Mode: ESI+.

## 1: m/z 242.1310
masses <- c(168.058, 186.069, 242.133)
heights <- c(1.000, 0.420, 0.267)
ann <- c("C9H11ClN+ (C4H10O lost)", "C9H13ClNO+ (piece *NC(C)C(O)c1cccc(Cl)c1)", "precursor")
Which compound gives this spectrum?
Likely threo-Dihydrobupropion, CC(NC(C)(C)C)C(O)c1cccc(Cl)c1 (C13H20ClNO, [M+H]+). Observed at 202 s.
Candidates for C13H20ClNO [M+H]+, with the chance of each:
threo-Dihydrobupropion, CC(NC(C)(C)C)C(O)c1cccc(Cl)c1 (78%)
something else (22%)

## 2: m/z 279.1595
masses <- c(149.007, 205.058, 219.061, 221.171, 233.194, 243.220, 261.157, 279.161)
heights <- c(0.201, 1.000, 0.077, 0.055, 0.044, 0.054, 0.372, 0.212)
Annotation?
The ion is C16H23O4+. This scan alone may not settle the call. Some main peaks are unassigned, so the spectrum may be mixed. Observed at 205 s.

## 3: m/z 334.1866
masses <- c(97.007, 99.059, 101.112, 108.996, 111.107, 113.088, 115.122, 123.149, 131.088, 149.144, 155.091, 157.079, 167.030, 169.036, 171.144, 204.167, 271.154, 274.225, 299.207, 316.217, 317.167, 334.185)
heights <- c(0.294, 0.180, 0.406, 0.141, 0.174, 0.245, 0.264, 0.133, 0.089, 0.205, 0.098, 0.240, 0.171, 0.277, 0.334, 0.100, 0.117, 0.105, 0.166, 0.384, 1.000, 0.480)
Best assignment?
The ion is C15H28NO7+. This scan alone may not settle the call. Some main peaks are unassigned, so the spectrum may be mixed. Observed at 210 s.

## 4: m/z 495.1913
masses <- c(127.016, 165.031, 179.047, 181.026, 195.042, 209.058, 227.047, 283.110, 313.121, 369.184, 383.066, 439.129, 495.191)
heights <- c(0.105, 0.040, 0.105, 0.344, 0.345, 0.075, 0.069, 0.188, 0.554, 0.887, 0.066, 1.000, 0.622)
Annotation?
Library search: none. Candidate ion formulas, none certain: C21H37O9P2+ 0.83. If right, neutral C21H36O9P2, [M+H]+. If C21H37O9P2+: assigned ions: 439.129 C17H29O9P2+, 383.066 C13H21O9P2+, 369.184 C19H30O5P+, 313.121 C15H22O5P+, 283.110 C14H20O4P+, 227.047 C10H12O4P+, 209.058 C7H14O5P+, 195.042 C6H12O5P+, 181.026 C5H10O5P+, 179.047 C6H12O4P+, 165.031 C5H10O4P+, 127.016 C2H8O4P+. Losses from the precursor: C4H8 to 439.129. Observed at 254 s.

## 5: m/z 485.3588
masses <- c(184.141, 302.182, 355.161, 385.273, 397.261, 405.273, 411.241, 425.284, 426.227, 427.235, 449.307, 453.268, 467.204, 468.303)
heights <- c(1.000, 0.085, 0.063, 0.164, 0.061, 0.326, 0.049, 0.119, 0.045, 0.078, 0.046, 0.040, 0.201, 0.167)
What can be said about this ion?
Best ion formula, uncertain: C26H49N2O6+. This scan alone may not settle the call. Some main peaks are unassigned, so the spectrum may be mixed. Observed at 216 s.

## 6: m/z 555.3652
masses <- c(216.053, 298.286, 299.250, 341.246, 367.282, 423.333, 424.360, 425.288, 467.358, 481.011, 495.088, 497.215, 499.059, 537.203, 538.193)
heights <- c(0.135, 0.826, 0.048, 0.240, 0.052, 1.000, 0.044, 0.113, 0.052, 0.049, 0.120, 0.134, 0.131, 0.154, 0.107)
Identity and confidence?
Best ion formula, uncertain: C29H51N2O8+. This scan alone may not settle the call. Observed at 212 s.

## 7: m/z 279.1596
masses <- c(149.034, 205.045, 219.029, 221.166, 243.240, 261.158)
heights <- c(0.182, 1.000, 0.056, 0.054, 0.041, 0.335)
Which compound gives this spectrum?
The ion is C16H23O4+. This scan alone may not settle the call. Some main peaks are unassigned, so the spectrum may be mixed. Observed at 225 s.

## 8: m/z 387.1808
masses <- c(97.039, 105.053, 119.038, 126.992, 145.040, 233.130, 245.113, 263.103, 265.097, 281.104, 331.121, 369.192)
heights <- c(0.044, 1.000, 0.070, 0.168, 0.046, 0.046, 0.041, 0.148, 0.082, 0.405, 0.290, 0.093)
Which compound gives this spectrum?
Best ion formula, uncertain: C22H27O6+. This scan alone may not settle the call. Observed at 215 s.

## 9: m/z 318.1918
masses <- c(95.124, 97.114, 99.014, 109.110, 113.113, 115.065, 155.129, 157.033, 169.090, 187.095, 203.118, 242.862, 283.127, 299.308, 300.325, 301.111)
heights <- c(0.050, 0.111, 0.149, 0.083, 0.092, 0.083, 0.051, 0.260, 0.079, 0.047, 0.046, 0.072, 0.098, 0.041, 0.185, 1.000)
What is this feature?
The ion is C15H28NO6+. This scan alone may not settle the call. Some main peaks are unassigned, so the spectrum may be mixed. Observed at 229 s.

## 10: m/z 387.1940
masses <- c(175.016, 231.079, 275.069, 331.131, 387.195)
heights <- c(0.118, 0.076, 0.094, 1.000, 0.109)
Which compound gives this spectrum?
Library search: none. Candidate ion formulas, none certain: C19H32O6P+ 0.23. Losses from the precursor: C4H8 to 331.131. Observed at 231 s.

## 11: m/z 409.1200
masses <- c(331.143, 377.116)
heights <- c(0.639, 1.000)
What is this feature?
Reads as metal adduct ion. This scan alone may not settle the call. Observed at 258 s.

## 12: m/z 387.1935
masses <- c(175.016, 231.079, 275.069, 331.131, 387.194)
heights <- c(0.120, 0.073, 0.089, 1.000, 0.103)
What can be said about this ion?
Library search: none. Candidate ion formulas, none certain: C19H32O6P+ 0.58; C24H28NaO3+ 0.09. If C19H32O6P+: fragments: 331.131 C15H24O6P+, 275.069 C11H16O6P+, 231.079 C10H16O4P+, 175.016 C6H8O4P+. Losses from the precursor: C4H8 to 331.131. Observed at 252 s.

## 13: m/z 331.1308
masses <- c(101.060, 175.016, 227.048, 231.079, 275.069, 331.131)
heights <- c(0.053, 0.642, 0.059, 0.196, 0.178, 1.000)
ann <- c("C5H9O2+", "C6H8O4P+ (C9H16O2 lost)", "C10H12O4P+ (C5H12O2 lost)", "C10H16O4P+ (C5H8O2 lost)", "C11H16O6P+ (C4H8 lost)", "precursor")
Best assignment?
Best ion formula, uncertain: C15H24O6P+. Observed at 260 s.
Candidates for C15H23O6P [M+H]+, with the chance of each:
CCCCOP(=O)(OCC1(CO)COC1)Oc1ccccc1 (in silico) (15%)
something else (85%)

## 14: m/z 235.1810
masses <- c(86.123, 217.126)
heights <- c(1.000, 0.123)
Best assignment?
Best ion formula, uncertain: C14H23N2O+. This scan alone may not settle the call. Some main peaks are unassigned, so the spectrum may be mixed. Observed at 235 s.

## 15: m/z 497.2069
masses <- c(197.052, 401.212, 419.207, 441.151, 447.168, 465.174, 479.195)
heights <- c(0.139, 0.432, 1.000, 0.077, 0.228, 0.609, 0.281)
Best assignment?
Best ion formula, uncertain: C25H30ClN6O3+. This scan alone may not settle the call. Observed at 257 s.

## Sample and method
MS platform: LTQ Velos ETD
Preparation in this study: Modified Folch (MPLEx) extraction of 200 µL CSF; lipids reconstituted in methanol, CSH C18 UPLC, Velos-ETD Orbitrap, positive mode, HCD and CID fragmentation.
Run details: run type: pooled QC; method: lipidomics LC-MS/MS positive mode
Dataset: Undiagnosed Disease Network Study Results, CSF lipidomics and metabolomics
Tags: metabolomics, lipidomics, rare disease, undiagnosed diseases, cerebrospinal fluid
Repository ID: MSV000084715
